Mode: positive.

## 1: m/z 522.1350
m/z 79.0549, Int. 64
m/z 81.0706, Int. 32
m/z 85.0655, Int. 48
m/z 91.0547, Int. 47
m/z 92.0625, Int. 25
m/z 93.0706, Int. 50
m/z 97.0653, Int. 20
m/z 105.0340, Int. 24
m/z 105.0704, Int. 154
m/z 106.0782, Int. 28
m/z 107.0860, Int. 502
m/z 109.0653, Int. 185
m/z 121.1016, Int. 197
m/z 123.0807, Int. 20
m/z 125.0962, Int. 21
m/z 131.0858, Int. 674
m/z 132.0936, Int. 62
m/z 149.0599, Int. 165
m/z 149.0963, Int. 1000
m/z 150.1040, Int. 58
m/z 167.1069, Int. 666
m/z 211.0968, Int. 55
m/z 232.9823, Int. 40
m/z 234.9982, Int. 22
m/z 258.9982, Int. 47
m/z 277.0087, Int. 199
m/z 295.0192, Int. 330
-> Fragments with one fitting formula: 131.0858 C10H11+, 121.1016 C9H13+, 109.0653 C7H9O+, 107.0860 C8H11+, 105.0704 C8H9+, 79.0549 C6H7+. No confident formula. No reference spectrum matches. Eluted at 380 s.

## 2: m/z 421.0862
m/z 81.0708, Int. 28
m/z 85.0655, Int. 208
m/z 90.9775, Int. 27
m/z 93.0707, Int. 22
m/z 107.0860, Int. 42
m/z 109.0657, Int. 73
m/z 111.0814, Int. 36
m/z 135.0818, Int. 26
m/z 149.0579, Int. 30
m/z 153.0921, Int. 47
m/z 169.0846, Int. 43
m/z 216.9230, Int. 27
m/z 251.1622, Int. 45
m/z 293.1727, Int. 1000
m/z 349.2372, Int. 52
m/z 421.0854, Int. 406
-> Fragments with one fitting formula: 109.0657 C7H9O+, 85.0655 C5H9O+. No confident formula. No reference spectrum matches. Eluted at 393 s.

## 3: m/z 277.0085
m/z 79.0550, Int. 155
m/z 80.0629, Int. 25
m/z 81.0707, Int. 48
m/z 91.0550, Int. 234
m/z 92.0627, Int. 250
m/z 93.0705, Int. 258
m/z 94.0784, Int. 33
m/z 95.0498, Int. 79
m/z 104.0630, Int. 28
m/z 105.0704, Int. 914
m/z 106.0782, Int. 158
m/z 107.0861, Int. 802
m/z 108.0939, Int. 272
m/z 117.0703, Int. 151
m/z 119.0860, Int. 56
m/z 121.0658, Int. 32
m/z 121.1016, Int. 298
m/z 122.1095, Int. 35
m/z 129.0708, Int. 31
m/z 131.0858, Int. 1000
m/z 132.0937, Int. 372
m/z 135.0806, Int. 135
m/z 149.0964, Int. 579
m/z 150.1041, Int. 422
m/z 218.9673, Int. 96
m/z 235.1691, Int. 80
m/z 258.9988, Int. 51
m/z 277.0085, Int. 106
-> No confident formula. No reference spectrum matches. Eluted at 396 s.

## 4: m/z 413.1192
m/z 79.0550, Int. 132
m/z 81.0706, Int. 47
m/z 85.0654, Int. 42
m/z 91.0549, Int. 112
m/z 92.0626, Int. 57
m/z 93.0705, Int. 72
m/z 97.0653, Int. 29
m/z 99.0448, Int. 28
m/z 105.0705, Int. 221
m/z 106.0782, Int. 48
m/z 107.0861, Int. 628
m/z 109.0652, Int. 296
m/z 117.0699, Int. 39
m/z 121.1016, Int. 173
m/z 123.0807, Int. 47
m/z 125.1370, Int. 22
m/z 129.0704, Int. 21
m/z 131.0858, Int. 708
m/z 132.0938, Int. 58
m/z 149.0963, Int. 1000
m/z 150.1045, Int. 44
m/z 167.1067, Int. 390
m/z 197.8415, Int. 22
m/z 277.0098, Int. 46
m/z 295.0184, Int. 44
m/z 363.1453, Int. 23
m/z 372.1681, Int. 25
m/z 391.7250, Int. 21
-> Fragments with one fitting formula: 131.0858 C10H11+, 121.1016 C9H13+, 109.0652 C7H9O+, 107.0861 C8H11+, 105.0705 C8H9+, 93.0705 C7H9+, 91.0549 C7H7+, 79.0550 C6H7+. Formula candidates: C20H22NaO8+ 0.09. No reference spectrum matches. Eluted at 397 s.

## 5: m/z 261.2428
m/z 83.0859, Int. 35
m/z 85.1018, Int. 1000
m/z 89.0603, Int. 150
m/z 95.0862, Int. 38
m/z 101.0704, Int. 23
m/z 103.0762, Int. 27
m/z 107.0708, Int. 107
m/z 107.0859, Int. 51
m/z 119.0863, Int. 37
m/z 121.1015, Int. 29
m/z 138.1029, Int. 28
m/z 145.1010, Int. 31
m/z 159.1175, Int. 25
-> C15H33O3+; most likely C15H32O3 as [M+H]+. No structure assigned. Estimated probability 0.83. Eluted at 405 s.
Possible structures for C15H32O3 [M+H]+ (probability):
CCCCCCCCCCOCCOCC(C)O (in silico): 0.12
none of these: 0.88
Peak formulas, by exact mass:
m/z 85.1018 C6H13+
m/z 107.0708 C4H11O3+
m/z 107.0859 C8H11+

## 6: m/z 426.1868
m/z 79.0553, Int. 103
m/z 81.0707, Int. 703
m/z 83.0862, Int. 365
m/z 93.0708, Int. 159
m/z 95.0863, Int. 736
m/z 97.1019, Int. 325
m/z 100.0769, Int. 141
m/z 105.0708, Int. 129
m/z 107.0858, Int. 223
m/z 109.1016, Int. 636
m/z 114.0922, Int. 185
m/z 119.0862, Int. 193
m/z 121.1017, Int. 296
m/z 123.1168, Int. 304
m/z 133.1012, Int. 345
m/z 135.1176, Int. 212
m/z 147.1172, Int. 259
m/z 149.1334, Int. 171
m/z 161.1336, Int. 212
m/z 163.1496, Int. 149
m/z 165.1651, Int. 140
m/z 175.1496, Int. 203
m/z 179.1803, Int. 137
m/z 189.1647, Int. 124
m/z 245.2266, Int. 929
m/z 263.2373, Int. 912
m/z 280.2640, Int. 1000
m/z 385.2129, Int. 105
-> Fragments with one fitting formula: 165.1651 C12H21+, 161.1336 C12H17+, 149.1334 C11H17+, 147.1172 C11H15+, 135.1176 C10H15+, 133.1012 C10H13+, 123.1168 C9H15+, 121.1017 C9H13+, 119.0862 C9H11+, 114.0922 C6H12NO+, 109.1016 C8H13+, 107.0858 C8H11+, 105.0708 C8H9+, 97.1019 C7H13+, 95.0863 C7H11+, 93.0708 C7H9+, 83.0862 C6H11+, 81.0707 C6H9+, 79.0553 C6H7+. No confident formula. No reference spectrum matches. Eluted at 407 s.

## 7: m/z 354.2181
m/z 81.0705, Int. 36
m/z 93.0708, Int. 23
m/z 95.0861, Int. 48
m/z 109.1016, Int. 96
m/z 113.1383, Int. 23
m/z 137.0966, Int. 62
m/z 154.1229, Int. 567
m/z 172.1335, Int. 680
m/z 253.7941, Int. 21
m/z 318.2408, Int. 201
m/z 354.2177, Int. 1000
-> Formula candidates: C21H28N3O2+ 0.87. If right, neutral C21H27N3O2, [M+H]+. Assuming C21H28N3O2+: main product ions: 172.1335 C9H18NO2+, 154.1229 C9H16NO+, 137.0966 C9H13O+, 109.1016 C8H13+, 95.0861 C7H11+, 81.0705 C6H9+. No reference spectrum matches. Eluted at 414 s.

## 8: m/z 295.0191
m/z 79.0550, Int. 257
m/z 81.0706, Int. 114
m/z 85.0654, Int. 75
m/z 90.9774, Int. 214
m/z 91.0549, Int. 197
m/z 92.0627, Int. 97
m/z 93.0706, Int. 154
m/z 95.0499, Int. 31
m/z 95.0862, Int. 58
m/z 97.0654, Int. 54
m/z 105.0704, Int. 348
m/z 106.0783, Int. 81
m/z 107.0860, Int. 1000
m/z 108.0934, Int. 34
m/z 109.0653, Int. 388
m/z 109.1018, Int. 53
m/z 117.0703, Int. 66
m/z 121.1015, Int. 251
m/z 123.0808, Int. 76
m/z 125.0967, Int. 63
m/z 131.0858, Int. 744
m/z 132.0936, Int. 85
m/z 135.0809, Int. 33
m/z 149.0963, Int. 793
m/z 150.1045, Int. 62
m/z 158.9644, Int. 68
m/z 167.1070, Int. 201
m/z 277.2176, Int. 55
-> Fragments with one fitting formula: 93.0706 C7H9+, 91.0549 C7H7+, 85.0654 C5H9O+, 81.0706 C6H9+, 79.0550 C6H7+. Possible markers: 91.0549 (benzyl or tropylium). No confident formula. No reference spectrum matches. Eluted at 417 s.

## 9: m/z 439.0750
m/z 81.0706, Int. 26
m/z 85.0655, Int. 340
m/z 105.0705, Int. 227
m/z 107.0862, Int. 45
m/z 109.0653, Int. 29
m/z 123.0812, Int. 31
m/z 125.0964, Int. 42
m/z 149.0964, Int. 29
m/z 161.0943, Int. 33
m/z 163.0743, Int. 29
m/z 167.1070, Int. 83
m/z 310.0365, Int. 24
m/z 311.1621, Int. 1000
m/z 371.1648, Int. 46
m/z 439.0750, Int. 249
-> Fragments with one fitting formula: 105.0705 C8H9+, 85.0655 C5H9O+. No confident formula. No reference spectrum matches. Eluted at 417 s.

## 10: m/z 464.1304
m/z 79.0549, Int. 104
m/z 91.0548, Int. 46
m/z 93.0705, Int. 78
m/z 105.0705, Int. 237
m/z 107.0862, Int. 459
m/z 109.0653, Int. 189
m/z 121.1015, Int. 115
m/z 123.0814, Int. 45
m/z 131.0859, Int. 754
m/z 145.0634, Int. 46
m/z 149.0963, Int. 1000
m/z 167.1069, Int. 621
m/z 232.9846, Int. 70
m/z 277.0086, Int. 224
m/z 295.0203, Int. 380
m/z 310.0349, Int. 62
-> Formula candidates: C20H22N3O10+ 0.73. If right, neutral C20H21N3O10, [M+H]+. Assuming C20H22N3O10+: main product ions: 295.0203 C11H7N2O8+, 167.1069 C10H15O2+, 149.0963 C10H13O+, 131.0859 C10H11+, 123.0814 C8H11O+, 121.1015 C9H13+, 109.0653 C7H9O+, 107.0862 C8H11+, 105.0705 C8H9+, 93.0705 C7H9+, 91.0548 C7H7+, 79.0549 C6H7+. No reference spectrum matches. Eluted at 420 s.

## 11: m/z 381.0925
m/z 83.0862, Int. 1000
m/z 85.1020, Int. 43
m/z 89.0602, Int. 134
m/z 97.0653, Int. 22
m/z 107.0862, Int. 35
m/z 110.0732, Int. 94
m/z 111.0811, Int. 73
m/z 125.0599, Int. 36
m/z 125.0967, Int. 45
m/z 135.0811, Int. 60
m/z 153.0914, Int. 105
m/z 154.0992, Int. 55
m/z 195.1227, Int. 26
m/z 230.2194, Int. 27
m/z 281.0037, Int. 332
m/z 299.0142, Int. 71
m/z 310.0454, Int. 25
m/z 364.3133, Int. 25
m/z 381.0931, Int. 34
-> Fragments with one fitting formula: 135.0811 C9H11O+, 111.0811 C7H11O+, 89.0602 C4H9O2+, 83.0862 C6H11+. Formula candidates: C18H22O5PS+ 0.31. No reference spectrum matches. Eluted at 426 s.

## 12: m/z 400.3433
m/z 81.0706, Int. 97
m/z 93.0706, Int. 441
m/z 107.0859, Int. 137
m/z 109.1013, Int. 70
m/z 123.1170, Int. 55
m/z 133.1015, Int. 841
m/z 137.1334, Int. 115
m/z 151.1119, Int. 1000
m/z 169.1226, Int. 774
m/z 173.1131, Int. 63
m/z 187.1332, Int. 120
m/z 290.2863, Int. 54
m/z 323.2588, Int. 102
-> C23H46NO4+; most likely C23H42O4 as [M+NH4]+. No structure assigned. Estimated probability 0.77. Eluted at 426 s.
Peak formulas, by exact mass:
m/z 81.0706 C6H9+
m/z 93.0706 C7H9+
m/z 107.0859 C8H11+
m/z 109.1013 C8H13+
m/z 123.1170 C9H15+
m/z 133.1015 C10H13+
m/z 137.1334 C10H17+
m/z 151.1119 C10H15O+
m/z 169.1226 C10H17O2+
m/z 187.1332 C10H19O3+
m/z 290.2863 C20H36N+
m/z 323.2588 C20H35O3+ (C3H11NO lost)

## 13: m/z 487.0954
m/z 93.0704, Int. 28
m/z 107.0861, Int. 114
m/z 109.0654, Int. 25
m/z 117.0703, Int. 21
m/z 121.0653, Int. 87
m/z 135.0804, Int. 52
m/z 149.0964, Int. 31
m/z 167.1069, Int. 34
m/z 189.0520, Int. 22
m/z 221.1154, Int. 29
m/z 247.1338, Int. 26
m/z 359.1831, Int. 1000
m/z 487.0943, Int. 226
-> Fragments with one fitting formula: 121.0653 C8H9O+, 107.0861 C8H11+. No confident formula. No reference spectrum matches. Eluted at 429 s.

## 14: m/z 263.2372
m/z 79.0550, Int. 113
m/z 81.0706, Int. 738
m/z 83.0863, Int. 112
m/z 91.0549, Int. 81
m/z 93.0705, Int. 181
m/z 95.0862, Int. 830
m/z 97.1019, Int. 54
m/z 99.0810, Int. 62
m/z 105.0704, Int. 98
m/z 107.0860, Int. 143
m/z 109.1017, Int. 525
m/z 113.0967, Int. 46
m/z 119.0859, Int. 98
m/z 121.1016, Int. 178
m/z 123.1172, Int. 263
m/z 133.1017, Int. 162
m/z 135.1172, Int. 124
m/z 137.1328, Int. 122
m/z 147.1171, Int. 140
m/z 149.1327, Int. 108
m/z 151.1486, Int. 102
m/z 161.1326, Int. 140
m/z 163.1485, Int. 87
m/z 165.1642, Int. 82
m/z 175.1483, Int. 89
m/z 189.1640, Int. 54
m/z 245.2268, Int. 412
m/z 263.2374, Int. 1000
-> A weak lead: FA 18:2, C18H32O2, [M+H-H2O]+. Estimated probability 0.68. Eluted at 446 s.
Peak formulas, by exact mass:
m/z 79.0550 C6H7+
m/z 81.0706 C6H9+
m/z 83.0863 C6H11+
m/z 91.0549 C7H7+
m/z 93.0705 C7H9+
m/z 95.0862 C7H11+
m/z 97.1019 C7H13+
m/z 99.0810 C6H11O+
m/z 105.0704 C8H9+
m/z 107.0860 C8H11+
m/z 109.1017 C8H13+
m/z 113.0967 C7H13O+
m/z 119.0859 C9H11+
m/z 121.1016 C9H13+
m/z 123.1172 C9H15+
m/z 133.1017 C10H13+
m/z 135.1172 C10H15+
m/z 137.1328 C10H17+
m/z 147.1171 C11H15+
m/z 149.1327 C11H17+
m/z 151.1486 C11H19+
m/z 161.1326 C12H17+
m/z 163.1485 C12H19+
m/z 165.1642 C12H21+ (C6H10O lost)
m/z 175.1483 C13H19+ (C5H12O lost)
m/z 189.1640 C14H21+ (C4H10O lost)
m/z 245.2268 C18H29+ (H2O lost)
m/z 263.2374 precursor

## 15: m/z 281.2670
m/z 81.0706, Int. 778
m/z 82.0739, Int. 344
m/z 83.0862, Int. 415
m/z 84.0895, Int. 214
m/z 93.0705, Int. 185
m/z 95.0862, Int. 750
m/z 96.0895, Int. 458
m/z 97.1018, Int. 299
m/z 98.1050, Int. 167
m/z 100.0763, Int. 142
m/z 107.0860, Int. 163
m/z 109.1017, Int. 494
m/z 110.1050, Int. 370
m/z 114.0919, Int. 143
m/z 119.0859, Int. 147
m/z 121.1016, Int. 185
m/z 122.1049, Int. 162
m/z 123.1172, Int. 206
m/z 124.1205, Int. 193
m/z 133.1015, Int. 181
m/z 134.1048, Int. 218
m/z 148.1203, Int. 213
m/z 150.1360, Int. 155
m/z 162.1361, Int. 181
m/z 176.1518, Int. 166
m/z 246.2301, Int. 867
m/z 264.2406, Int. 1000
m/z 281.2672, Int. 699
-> Composition C18H34NO+; not identified further. What was isolated is the M+1 isotope of that ion. Eluted at 447 s.

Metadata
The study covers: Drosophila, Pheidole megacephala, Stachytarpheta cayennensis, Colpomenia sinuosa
Mass spectrometer: Q Exactive
Run details: extract: methanol (100%); latitude and longitude as deposited: 21.64 N, 158.07 W; method: C18 reverse phase, positive mode, Q Exactive; material: seawater dissolved organic matter
Data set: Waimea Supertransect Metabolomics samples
